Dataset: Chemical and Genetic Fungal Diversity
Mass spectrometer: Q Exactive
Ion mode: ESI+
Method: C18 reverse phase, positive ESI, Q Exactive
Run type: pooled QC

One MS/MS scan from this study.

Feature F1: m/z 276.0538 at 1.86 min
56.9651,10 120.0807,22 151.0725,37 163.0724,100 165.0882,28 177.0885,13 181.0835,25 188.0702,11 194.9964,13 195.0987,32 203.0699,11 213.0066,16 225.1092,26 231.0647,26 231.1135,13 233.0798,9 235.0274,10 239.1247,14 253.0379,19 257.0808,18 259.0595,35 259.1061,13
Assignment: Low-mass fragments fit 120.0807 C8H10N+. Commonly read as 120.0807 (phenylalanine immonium), though other structures fit.
